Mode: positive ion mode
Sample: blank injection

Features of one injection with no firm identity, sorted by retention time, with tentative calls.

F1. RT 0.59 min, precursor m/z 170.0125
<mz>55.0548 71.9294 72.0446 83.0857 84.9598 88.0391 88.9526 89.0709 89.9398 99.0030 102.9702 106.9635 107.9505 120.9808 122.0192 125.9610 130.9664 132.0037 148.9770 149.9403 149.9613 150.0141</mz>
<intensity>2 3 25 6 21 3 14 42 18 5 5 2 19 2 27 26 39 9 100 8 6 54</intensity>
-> Not annotated.

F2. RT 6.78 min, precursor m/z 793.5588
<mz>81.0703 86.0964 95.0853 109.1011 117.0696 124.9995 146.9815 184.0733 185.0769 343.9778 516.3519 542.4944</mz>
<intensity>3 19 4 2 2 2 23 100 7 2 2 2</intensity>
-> Ion formula probably C45H79NO8P+.

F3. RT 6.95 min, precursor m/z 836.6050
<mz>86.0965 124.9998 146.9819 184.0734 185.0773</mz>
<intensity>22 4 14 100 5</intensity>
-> Ion formula probably C46H86NNaO8P+. What was isolated is the M+2 isotope of that ion. (p = 0.58)

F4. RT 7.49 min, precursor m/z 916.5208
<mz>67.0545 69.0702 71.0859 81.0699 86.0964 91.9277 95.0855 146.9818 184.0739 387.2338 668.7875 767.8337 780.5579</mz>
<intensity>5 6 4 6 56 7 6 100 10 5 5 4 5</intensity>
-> No annotation.

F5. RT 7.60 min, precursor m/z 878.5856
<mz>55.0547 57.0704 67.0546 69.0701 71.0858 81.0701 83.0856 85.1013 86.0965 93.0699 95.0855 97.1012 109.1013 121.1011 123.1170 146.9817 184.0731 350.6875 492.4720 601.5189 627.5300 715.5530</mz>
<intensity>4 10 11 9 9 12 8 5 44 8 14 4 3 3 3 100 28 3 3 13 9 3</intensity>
<ion>"" "C4H9+" "C5H7+" "C5H9+" "C5H11+" "C6H9+" "C6H11+" "C6H13+" "C5H12N+" "C7H9+" "C7H11+" "" "" "" "" "C2H5NaO4P+" "" "" "" "" "" ""</ion>
-> Ion formula probably C47H86NNaO10P+. Another ion of the same compound would help confirm this. (p = 0.52)

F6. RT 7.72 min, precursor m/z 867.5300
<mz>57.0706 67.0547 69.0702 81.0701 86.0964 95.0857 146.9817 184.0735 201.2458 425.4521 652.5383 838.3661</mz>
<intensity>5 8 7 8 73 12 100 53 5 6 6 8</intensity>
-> Not annotated.

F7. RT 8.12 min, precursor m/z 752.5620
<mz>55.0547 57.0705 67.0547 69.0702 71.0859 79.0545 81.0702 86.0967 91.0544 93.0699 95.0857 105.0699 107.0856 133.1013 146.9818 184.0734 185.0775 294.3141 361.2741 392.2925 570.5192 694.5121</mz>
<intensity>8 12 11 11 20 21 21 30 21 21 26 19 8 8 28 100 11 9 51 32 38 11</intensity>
<ion>"C4H7+" "C4H9+" "C5H7+" "C5H9+" "C5H11+" "C6H7+" "C6H9+" "C5H12N+" "C7H7+" "C7H9+" "C7H11+" "C8H9+" "C8H11+" "C10H13+" "" "C5H15NO4P+" "" "C20H40N+" "C23H37O3+" "C20H43NO4P+" "" ""</ion>
-> Ion formula probably C43H79NO7P+. Likely class: Glycerophospholipids. (p = 0.53)

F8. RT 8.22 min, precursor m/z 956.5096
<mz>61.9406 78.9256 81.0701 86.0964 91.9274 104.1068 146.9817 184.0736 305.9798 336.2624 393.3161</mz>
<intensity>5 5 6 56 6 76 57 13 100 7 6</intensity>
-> Not annotated.

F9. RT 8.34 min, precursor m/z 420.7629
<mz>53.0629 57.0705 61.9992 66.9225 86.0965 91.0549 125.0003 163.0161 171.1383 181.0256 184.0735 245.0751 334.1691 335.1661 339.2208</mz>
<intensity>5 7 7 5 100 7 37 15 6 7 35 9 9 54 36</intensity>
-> Not annotated.

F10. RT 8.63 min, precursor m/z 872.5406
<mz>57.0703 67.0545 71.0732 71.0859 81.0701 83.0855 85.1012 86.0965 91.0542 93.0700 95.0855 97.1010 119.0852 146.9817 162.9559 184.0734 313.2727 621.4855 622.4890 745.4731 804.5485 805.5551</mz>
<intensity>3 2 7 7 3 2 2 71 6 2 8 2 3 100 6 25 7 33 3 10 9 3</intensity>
<ion>"" "" "" "C5H11+" "" "" "" "C5H12N+" "C7H7+" "" "C7H11+" "" "" "C2H5NaO4P+" "" "" "C19H37O3+" "" "" "" "" ""</ion>
-> Ion formula probably C47H80NNaO10P+. Another ion of the same compound would help confirm this. (p = 0.78)

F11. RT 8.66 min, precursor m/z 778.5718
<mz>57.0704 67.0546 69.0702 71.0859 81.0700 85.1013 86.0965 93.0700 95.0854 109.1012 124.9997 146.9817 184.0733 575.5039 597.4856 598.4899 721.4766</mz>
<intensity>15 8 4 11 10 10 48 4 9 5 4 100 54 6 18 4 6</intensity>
<ion>"C4H9+" "C5H7+" "C5H9+" "C5H11+" "C6H9+" "C6H13+" "C5H12N+" "" "C7H11+" "C8H13+" "C2H6O4P+" "" "C5H15NO4P+" "C37H67O4+" "" "" ""</ion>
-> Ion formula probably C45H81NO7P+. A better scan would help confirm this. (p = 0.85)

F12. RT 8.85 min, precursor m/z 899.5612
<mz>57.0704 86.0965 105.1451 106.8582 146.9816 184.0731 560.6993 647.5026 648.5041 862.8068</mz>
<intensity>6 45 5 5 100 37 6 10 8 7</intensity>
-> Unknown.

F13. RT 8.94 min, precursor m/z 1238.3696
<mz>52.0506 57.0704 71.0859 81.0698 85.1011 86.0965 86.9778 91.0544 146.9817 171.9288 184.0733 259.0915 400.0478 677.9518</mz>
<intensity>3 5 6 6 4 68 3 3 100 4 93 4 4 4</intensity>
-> No annotation.

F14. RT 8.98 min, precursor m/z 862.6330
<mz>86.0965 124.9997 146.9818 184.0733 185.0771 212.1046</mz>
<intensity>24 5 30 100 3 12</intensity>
<ion>"C5H12N+" "C2H6O4P+" "" "C5H15NO4P+" "" "C7H19NO4P+"</ion>
-> C50H89NO8P+; most likely C50H88NO8P as [M+H]+. No structure assigned. (p = 0.89)

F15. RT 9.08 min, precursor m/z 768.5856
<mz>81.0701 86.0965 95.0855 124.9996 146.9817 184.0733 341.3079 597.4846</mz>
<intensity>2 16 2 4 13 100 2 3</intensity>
<ion>"" "C5H12N+" "" "C2H6O4P+" "" "C5H15NO4P+" "" ""</ion>
-> Ion formula probably C44H83NO7P+. (p = 0.85)

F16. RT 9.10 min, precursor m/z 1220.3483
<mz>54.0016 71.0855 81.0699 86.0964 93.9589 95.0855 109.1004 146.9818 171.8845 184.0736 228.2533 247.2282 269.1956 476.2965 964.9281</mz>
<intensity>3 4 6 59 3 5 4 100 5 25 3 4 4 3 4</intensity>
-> Unknown.

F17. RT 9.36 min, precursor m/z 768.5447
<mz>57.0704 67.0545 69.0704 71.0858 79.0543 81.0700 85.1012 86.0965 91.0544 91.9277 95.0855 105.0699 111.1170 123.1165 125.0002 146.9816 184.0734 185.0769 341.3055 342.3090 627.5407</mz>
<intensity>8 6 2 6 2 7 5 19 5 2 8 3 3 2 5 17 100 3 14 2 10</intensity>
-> Ion formula probably C43H77NO8P+. What was isolated is the M+2 isotope of that ion. (p = 0.79)
